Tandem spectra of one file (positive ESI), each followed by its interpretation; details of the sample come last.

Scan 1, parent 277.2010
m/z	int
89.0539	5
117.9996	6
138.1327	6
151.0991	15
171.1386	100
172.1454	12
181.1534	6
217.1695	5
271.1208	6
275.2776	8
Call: Tentatively 2-[2-(2-hydroxyethoxy)ethoxy]ethyl octanoate, CCCCCCCC(=O)OCCOCCOCCO (C14H28O5, [M+H]+). Likely class: Fatty Acyls. Estimated probability 0.65. RT 4.8 min.
Peak formulas, by exact mass: m/z 171.1386 C10H19O2+ (C4H10O3 lost)
Ranked candidates for C14H28O5 [M+H]+: 2-[2-(2-hydroxyethoxy)ethoxy]ethyl octanoate, CCCCCCCC(=O)OCCOCCOCCO 0.65; 2-[2-(2-hydroxyethoxy)ethoxy]ethyl 2-ethylhexanoate, CCCCC(CC)C(=O)OCCOCCOCCO 0.04; not listed 0.31

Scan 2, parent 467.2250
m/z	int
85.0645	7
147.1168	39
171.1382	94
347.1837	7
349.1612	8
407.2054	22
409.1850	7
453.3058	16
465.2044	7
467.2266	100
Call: Best ion formula, uncertain: C22H36NaO9+. This scan alone may not settle the call. Estimated probability 0.75. RT 4.9 min.
Peak formulas, by exact mass: m/z 467.2266 precursor; m/z 349.1612 C17H26NaO6+ (C5H10O3 lost); m/z 171.1382 C10H19O2+; m/z 147.1168 C11H15+; m/z 85.0645 C5H9O+

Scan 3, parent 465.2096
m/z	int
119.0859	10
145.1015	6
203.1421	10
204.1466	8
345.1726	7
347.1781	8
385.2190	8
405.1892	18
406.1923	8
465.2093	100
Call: Best ion formula, uncertain: C22H34NaO9+. RT 4.8 min.

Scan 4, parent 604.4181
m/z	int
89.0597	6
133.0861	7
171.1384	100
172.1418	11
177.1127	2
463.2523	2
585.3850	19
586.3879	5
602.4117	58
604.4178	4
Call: Small ions: 171.1384 C10H19O2+, 89.0597 C4H9O2+. RT 5.0 min.

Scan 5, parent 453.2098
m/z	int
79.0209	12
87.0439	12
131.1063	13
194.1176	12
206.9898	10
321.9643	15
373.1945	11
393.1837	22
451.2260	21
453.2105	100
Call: Best ion formula, uncertain: C21H34NaO9+. This scan alone may not settle the call. RT 4.7 min.

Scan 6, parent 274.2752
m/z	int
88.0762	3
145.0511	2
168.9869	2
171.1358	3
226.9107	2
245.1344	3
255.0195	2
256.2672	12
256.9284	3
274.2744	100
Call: Best ion formula, uncertain: C16H36NO2+. This scan alone may not settle the call. RT 4.8 min.

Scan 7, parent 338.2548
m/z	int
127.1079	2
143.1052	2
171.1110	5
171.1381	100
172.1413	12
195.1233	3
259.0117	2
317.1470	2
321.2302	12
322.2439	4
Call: Best ion formula, uncertain: C16H36NO6+. This ion alone may not settle the call. Estimated probability 0.78. RT 4.8 min.
Peak formulas, by exact mass: m/z 171.1381 C10H19O2+ (C6H17NO4 lost)

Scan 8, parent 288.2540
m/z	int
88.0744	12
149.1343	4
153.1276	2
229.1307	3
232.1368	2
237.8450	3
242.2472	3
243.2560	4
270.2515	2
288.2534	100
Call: Likely formula C16H33NO3 ([M+H]+, ion C16H34NO3+). RT 4.7 min.

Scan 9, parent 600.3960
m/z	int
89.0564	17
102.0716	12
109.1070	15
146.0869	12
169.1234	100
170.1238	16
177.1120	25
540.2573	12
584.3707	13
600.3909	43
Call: Unknown. RT 4.7 min.

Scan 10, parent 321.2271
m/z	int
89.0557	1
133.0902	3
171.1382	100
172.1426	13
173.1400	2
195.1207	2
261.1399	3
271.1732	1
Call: Likely 2-[2-[2-(2-hydroxyethoxy)ethoxy]ethoxy]ethyl octanoate, CCCCCCCC(=O)OCCOCCOCCOCCO (C16H32O6, [M+H]+). Likely class: Fatty Acyls. Estimated probability 0.81. RT 4.8 min.
Peak formulas, by exact mass: m/z 171.1382 C10H19O2+ from *CCOC(=O)CCCCCCC
Ranked candidates for C16H32O6 [M+H]+: 2-[2-[2-(2-hydroxyethoxy)ethoxy]ethoxy]ethyl octanoate, CCCCCCCC(=O)OCCOCCOCCOCCO 0.81; not listed 0.19

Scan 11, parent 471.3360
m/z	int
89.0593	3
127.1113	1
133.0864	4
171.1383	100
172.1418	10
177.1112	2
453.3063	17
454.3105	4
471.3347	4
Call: Small ions: 171.1383 C10H19O2+. Candidate ion formulas, none certain: C24H47N4O3S+ (score 0.17, explains 71%). RT 4.9 min.

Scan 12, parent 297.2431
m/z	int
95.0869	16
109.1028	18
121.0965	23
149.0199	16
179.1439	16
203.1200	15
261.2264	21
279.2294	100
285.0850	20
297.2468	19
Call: Ion formula C18H33O3+; adduct and structure open. This scan alone may not settle the call. RT 4.7 min.

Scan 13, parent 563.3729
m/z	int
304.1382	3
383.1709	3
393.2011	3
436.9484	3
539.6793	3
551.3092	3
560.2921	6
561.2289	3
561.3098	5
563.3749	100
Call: Best ion formula, uncertain: C27H56NaO10+. This ion alone may not settle the call. RT 4.7 min.

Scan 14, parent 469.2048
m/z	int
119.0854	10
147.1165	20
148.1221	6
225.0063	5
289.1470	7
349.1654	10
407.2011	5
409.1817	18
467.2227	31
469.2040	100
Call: Best ion formula, uncertain: C21H34NaO10+. This scan alone may not settle the call. Estimated probability 0.80. RT 4.9 min.
Peak formulas, by exact mass: m/z 469.2040 precursor; m/z 409.1817 C19H30NaO8+ (C2H4O2 lost); m/z 407.2011 C20H32NaO7+ (CH2O3 lost); m/z 349.1654 C19H25O6+ (C2H9NaO4 lost); m/z 147.1165 C11H15+; m/z 119.0854 C9H11+

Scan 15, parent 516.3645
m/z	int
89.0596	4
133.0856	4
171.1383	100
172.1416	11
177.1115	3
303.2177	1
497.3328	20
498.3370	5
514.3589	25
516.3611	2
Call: Small ions: 171.1383 C10H19O2+. Candidate ion formulas, none certain: C26H50N3O7+ (score 0.16, explains 53%). RT 4.9 min.

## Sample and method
Organism: Homo sapiens
Mass spectrometer: maXis
Study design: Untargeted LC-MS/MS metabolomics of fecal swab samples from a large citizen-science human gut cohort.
Material: feces
Extract: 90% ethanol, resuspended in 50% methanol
Dataset: AmericanGut3K dataset
